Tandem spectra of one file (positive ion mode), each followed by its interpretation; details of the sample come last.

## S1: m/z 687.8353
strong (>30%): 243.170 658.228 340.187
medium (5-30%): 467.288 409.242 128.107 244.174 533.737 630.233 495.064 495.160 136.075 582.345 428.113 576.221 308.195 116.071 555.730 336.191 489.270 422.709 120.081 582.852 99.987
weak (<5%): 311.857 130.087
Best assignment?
By mass alone: 120.081 C8H10N+, 116.071 C5H10NO2+. Observed at 8.9 min.

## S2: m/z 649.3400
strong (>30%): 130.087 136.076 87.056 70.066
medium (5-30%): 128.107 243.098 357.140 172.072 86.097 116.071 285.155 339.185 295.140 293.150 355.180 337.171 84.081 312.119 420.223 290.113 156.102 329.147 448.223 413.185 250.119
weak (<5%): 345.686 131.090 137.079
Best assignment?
By mass alone: 172.072 C6H10N3O3+, 116.071 C5H10NO2+, 87.056 C3H7N2O+, 86.097 C5H12N+, 84.081 C5H10N+, 70.066 C4H8N+. Observed at 8.9 min.

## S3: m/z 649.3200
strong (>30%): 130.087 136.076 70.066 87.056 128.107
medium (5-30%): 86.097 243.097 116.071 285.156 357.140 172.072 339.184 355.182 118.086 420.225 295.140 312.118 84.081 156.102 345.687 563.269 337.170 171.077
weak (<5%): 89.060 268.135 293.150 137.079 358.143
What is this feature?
Tentative formulas, best first: C29H49N2O14+, score 0.12. By mass alone: 172.072 C6H10N3O3+, 171.077 C7H11N2O3+, 118.086 C5H12NO2+, 116.071 C5H10NO2+, 87.056 C3H7N2O+, 86.097 C5H12N+, 84.081 C5H10N+, 70.066 C4H8N+. Observed at 8.9 min.

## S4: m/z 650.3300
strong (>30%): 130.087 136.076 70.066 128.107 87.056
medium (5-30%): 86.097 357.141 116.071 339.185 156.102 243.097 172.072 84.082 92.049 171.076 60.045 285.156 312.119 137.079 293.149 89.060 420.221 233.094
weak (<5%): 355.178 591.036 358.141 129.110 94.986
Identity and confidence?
By mass alone: 172.072 C6H10N3O3+, 116.071 C5H10NO2+, 92.049 C6H6N+, 89.060 C4H9O2+, 87.056 C3H7N2O+, 86.097 C5H12N+, 84.082 C5H10N+, 70.066 C4H8N+, 60.045 C2H6NO+. Observed at 8.9 min.

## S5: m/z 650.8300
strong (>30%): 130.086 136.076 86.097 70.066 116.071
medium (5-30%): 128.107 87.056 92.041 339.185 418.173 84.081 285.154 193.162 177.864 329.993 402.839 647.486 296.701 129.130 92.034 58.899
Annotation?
By mass alone: 116.071 C5H10NO2+, 87.056 C3H7N2O+, 86.097 C5H12N+, 84.081 C5H10N+, 70.066 C4H8N+. Observed at 8.9 min.

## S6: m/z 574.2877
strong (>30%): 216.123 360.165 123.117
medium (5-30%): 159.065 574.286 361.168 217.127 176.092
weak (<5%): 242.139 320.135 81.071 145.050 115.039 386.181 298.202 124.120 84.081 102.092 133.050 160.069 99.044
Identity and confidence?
Tentative composition C27H44NO12+. Observed at 8.9 min.
Fragment ions: 123.117 C9H15+ | 159.065 C7H11O4+ | 176.092 C7H14NO4+ | 216.123 C10H18NO4+ | 320.135 C13H22NO8+ | 360.165 C16H26NO8+ | 574.286 C27H44NO12+ (precursor)

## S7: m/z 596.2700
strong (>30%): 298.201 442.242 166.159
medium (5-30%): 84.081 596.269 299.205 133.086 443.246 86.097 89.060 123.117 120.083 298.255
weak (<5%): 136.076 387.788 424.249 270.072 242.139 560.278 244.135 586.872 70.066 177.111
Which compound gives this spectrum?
Tentative composition C27H43NNaO12+. Another ion of the same compound would help confirm this. Observed at 8.9 min.
Fragment ions: 84.081 C5H10N+ | 86.097 C5H12N+ | 89.060 C4H9O2+ | 123.117 C9H15+ | 133.086 C6H13O3+ | 136.076 C8H10NO+ | 166.159 C11H20N+ | 242.139 C12H20NO4+ | 244.135 C15H18NO2+ | 298.201 C14H29NNaO4+ | 298.255 C21H32N+ | 442.242 C20H37NNaO8+ (C7H6O4 lost) | 596.269 C27H43NNaO12+ (precursor)

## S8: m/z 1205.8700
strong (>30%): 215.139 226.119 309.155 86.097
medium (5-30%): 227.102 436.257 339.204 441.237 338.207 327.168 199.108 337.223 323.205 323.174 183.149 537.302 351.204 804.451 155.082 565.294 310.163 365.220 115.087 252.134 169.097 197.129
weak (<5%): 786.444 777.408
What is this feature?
By mass alone: 115.087 C5H11N2O+, 86.097 C5H12N+. Observed at 8.9 min.

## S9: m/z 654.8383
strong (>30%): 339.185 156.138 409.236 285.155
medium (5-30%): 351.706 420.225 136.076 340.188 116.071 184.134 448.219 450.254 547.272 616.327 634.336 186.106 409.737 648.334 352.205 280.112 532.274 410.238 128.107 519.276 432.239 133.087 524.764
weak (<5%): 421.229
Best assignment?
By mass alone: 133.087 C6H13O3+, 116.071 C5H10NO2+. Observed at 9.0 min.

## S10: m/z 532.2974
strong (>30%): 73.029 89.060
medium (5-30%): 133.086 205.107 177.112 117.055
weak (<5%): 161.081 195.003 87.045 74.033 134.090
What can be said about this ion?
Tentative composition C22H46NO13+. A better scan would help confirm this. Observed at 9.0 min.
Fragment ions: 73.029 C3H5O2+ | 89.060 C4H9O2+ | 117.055 C5H9O3+ | 133.086 C6H13O3+ | 161.081 C7H13O4+ | 177.112 C8H17O4+ | 205.107 C9H17O5+
Structure candidates for C22H42O13 [M+NH4]+, most likely first: O=C(O)CCOCCOCCOCCOCCOCCOCCOCCOCCOCCC(=O)O, p=0.11 | O=COCCOCCOCCOCCOCCOCCOCCOCCOCCOCCOC=O (in silico), p=0.06 | something else, p=0.83

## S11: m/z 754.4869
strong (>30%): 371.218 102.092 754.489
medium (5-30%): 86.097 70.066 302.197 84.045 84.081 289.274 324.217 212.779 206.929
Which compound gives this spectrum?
Tentative formulas, best first: C42H69NNaO9+, score 0.18. By mass alone: 102.092 C5H12NO+, 86.097 C5H12N+, 84.081 C5H10N+, 84.045 C4H6NO+, 70.066 C4H8N+. Observed at 9.0 min.

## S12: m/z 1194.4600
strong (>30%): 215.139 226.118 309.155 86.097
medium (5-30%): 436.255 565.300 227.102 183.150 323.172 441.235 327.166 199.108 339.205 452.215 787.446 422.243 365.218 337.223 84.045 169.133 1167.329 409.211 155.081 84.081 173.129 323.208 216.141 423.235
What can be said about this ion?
By mass alone: 86.097 C5H12N+, 84.081 C5H10N+, 84.045 C4H6NO+. Observed at 9.0 min.

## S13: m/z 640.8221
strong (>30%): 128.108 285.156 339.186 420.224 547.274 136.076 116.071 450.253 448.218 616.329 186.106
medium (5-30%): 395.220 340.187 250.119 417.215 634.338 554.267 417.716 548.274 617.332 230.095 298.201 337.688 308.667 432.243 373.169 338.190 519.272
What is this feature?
By mass alone: 128.108 C7H14NO+, 116.071 C5H10NO2+. Observed at 9.1 min.

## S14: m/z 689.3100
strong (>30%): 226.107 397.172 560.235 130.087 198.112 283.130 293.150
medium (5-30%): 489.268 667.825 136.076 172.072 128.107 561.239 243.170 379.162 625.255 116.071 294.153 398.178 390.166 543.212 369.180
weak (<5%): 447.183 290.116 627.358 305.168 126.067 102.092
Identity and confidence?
By mass alone: 172.072 C6H10N3O3+, 116.071 C5H10NO2+. Observed at 9.1 min.

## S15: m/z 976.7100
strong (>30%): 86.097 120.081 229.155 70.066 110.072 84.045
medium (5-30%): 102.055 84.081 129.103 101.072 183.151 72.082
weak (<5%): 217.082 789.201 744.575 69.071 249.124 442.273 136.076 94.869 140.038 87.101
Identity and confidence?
By mass alone: 120.081 C8H10N+, 110.072 C5H8N3+, 102.055 C4H8NO2+, 101.072 C4H9N2O+, 86.097 C5H12N+, 84.081 C5H10N+, 84.045 C4H6NO+, 72.082 C4H10N+, 70.066 C4H8N+. Observed at 9.1 min.

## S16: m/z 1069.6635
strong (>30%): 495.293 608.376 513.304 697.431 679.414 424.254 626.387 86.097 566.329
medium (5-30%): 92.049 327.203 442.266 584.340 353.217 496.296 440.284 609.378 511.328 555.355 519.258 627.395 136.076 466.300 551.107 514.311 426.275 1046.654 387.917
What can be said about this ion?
By mass alone: 86.097 C5H12N+. Observed at 9.1 min.

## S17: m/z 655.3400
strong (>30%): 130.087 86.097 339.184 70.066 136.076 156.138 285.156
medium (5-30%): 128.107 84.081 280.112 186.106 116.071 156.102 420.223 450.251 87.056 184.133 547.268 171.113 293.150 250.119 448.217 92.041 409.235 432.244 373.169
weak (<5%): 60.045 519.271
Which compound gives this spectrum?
By mass alone: 116.071 C5H10NO2+, 87.056 C3H7N2O+, 86.097 C5H12N+, 84.081 C5H10N+, 70.066 C4H8N+. Observed at 9.1 min.

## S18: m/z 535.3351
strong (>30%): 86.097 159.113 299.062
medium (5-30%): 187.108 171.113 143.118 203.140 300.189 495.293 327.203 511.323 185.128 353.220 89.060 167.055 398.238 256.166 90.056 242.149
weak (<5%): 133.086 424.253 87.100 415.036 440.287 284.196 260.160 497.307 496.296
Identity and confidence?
By mass alone: 90.056 C3H8NO2+, 89.060 C4H9O2+, 86.097 C5H12N+. Observed at 9.1 min.

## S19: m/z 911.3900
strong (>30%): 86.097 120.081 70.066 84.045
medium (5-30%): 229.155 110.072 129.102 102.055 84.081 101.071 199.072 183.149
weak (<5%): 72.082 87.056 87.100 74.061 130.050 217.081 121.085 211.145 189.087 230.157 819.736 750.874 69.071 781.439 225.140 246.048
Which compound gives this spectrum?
By mass alone: 120.081 C8H10N+, 110.072 C5H8N3+, 102.055 C4H8NO2+, 101.071 C4H9N2O+, 86.097 C5H12N+, 84.081 C5H10N+, 84.045 C4H6NO+, 70.066 C4H8N+. Observed at 9.1 min.

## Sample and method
Source: Nostoc punctiforme
MS platform: Q Exactive
Preparation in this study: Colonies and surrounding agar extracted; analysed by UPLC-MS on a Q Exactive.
Genotype: wild type
Extract: colony and surrounding agar
Strain: ATCC 29133 (PCC 73102)
Study: Nostoc punctiforme ATCC 29133
Accession: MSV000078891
